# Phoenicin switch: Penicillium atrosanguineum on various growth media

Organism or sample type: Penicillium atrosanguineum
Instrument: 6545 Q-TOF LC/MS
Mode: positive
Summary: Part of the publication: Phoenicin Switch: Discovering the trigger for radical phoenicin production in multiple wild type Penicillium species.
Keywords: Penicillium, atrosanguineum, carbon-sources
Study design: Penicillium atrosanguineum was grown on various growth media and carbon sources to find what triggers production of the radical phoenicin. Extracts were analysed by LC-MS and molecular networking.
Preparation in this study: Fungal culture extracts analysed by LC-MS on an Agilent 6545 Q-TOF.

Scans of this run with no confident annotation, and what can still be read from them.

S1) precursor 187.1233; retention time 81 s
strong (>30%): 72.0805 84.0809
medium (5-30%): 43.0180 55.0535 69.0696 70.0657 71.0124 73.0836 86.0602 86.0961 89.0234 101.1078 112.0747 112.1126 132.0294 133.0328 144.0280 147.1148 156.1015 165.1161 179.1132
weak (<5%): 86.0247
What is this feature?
Tentative composition C12H15N2+. The call may need more than this one scan. Confidence 0.67.
Peak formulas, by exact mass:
  55.0535 C4H7+ loss of C8H8N2
  69.0696 C5H9+ loss of C7H6N2
  70.0657 C4H8N+ loss of C8H7N
  72.0805 C4H10N+ loss of C8H5N
  84.0809 C5H10N+ loss of C7H5N

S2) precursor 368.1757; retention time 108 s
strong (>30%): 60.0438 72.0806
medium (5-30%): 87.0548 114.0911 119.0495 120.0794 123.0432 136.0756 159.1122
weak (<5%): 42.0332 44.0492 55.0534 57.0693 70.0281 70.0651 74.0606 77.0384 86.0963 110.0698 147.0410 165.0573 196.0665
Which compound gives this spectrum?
Fragments with one fitting formula: 87.0548 C3H7N2O+, 72.0806 C4H10N+, 60.0438 C2H6NO+.

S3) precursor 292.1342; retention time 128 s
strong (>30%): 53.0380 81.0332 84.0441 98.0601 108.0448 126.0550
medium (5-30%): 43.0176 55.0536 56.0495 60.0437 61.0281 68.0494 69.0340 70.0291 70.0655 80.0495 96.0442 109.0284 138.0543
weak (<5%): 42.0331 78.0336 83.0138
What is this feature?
Fragments with one fitting formula: 108.0448 C6H6NO+, 84.0441 C4H6NO+, 80.0495 C5H6N+, 70.0655 C4H8N+, 70.0291 C3H4NO+, 69.0340 C4H5O+, 68.0494 C4H6N+, 61.0281 C2H5O2+, 60.0437 C2H6NO+, 56.0495 C3H6N+, 55.0536 C4H7+, 53.0380 C4H5+, 43.0176 C2H3O+. Possible markers: 84.0441 (glutamate or glutamine fragment), 70.0655 (proline immonium). Candidate ion formulas, none certain: C19H18NO2+ 0.41.

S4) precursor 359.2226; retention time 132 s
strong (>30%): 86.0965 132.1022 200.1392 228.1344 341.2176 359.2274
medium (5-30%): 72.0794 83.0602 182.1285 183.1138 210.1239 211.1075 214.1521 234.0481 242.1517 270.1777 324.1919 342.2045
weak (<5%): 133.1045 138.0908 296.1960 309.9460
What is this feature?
Fragments with one fitting formula: 132.1022 C6H14NO2+, 86.0965 C5H12N+, 83.0602 C4H7N2+. Possible markers: 86.0965 (leucine or isoleucine immonium).

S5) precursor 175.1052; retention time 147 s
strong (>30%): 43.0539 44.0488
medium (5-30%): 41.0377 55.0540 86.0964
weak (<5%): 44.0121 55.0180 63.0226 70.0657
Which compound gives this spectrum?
Fragments with one fitting formula: 44.0488 C2H6N+, 41.0377 C3H5+.

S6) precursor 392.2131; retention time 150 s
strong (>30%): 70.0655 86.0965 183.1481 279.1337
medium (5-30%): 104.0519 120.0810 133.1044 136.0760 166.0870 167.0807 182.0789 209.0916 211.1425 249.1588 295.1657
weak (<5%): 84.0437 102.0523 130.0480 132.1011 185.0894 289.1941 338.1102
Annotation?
Fragments with one fitting formula: 166.0870 C9H12NO2+, 136.0760 C8H10NO+, 120.0810 C8H10N+, 86.0965 C5H12N+, 70.0655 C4H8N+. Possible markers: 136.0760 (tyrosine immonium), 86.0965 (leucine or isoleucine immonium), 70.0655 (proline immonium).

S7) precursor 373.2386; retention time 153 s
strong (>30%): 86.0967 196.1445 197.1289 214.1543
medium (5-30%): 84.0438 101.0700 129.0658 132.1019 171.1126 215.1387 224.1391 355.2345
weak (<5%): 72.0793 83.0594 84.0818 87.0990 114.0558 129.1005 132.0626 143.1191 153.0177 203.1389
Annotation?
Fragments with one fitting formula: 101.0700 C4H9N2O+, 86.0967 C5H12N+, 84.0438 C4H6NO+. Possible markers: 86.0967 (leucine or isoleucine immonium).

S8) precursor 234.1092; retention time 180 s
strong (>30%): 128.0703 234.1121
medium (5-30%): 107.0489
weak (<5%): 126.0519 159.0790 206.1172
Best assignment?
Likely formula C13H15NO3 ([M+H]+, ion C13H16NO3+). Confidence 0.84.
Peak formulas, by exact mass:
  107.0489 C7H7O+ loss of C6H9NO2
  128.0703 C6H10NO2+ loss of C7H6O
  206.1172 C12H16NO2+ loss of CO
  234.1121 C13H16NO3+ (precursor)

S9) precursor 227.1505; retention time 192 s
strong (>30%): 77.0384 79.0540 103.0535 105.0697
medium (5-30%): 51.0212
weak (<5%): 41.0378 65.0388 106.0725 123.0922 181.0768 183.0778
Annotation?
Fragments with one fitting formula: 105.0697 C8H9+, 103.0535 C8H7+, 79.0540 C6H7+, 77.0384 C6H5+. Candidate ion formulas, none certain: C8H24N2O3P+ 0.18.

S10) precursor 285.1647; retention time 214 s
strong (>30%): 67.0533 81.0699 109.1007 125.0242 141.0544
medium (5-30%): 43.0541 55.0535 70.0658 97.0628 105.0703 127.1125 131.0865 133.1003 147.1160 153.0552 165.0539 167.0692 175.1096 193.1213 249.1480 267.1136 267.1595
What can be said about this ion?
Fragments with one fitting formula: 147.1160 C11H15+, 133.1003 C10H13+, 127.1125 C8H15O+, 109.1007 C8H13+, 105.0703 C8H9+, 81.0699 C6H9+, 70.0658 C4H8N+, 55.0535 C4H7+, 43.0541 C3H7+.

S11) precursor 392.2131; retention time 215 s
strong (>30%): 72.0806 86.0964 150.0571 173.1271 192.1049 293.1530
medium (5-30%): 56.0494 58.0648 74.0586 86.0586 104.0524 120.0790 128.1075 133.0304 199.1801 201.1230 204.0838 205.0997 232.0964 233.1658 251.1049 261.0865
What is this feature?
Fragments with one fitting formula: 128.1075 C7H14NO+, 86.0964 C5H12N+, 72.0806 C4H10N+, 58.0648 C3H8N+, 56.0494 C3H6N+. Possible markers: 86.0964 (leucine or isoleucine immonium).

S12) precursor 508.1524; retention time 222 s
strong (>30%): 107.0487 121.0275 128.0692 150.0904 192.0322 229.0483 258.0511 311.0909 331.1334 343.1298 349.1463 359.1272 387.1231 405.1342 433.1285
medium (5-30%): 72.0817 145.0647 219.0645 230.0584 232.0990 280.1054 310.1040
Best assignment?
Fragments with one fitting formula: 72.0817 C4H10N+.

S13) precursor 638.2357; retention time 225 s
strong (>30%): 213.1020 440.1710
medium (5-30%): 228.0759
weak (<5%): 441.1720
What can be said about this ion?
Candidate ion formulas, none certain: C25H40N3O16+ 0.08.

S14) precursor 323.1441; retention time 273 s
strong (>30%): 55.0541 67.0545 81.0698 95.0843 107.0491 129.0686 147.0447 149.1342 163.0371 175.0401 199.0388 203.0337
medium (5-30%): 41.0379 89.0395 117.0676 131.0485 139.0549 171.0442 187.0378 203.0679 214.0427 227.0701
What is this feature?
Fragments with one fitting formula: 81.0698 C6H9+, 67.0545 C5H7+, 55.0541 C4H7+, 41.0379 C3H5+.

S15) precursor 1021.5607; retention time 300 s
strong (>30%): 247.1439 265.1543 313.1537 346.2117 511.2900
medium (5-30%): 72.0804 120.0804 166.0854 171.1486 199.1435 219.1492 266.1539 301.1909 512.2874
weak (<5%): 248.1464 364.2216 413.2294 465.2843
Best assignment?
Fragments with one fitting formula: 120.0804 C8H10N+, 72.0804 C4H10N+. Possible markers: 120.0804 (phenylalanine immonium).

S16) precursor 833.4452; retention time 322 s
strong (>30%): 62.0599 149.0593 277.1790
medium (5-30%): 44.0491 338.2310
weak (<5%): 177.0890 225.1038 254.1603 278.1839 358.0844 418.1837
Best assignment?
Fragments with one fitting formula: 62.0599 C2H8NO+, 44.0491 C2H6N+.

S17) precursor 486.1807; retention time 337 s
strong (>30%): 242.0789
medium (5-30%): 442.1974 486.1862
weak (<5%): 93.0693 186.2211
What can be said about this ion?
Candidate ion formulas, none certain: C22H34NO7P2+ 0.09.

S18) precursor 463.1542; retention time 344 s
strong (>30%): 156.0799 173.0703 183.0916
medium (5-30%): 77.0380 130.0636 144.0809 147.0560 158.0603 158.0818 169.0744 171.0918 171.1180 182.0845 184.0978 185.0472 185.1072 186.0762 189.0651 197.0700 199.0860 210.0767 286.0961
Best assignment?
Fragments with one fitting formula: 158.0818 C7H12NO3+, 156.0799 C11H10N+, 144.0809 C10H10N+, 77.0380 C6H5+. Candidate ion formulas, none certain: C18H27N2O12+ 0.26.

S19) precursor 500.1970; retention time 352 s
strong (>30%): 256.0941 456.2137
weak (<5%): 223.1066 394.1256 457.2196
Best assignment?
Candidate ion formulas, none certain: C22H35N3O6PS+ 0.10.

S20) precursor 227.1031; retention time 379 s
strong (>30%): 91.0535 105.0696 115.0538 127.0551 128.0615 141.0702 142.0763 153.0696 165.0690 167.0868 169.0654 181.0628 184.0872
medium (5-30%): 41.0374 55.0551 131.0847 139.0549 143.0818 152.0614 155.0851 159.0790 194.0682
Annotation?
Fragments with one fitting formula: 155.0851 C12H11+, 131.0847 C10H11+, 115.0538 C9H7+, 105.0696 C8H9+, 91.0535 C7H7+, 55.0551 C4H7+, 41.0374 C3H5+. Possible markers: 91.0535 (benzyl or tropylium).

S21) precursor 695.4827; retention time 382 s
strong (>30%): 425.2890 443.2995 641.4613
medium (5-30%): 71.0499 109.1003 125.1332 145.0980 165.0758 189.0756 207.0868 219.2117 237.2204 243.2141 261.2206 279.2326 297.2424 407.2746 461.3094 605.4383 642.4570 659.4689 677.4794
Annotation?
Fragments with one fitting formula: 125.1332 C9H17+, 109.1003 C8H13+, 71.0499 C4H7O+. Candidate ion formulas, none certain: C38H67N2O9+ 0.11.

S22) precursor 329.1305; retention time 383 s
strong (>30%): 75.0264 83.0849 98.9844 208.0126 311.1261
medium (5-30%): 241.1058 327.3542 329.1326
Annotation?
Tentative composition C18H21N2O2S+. This scan alone may not settle the call. Some main peaks are unassigned, so the spectrum may be mixed.
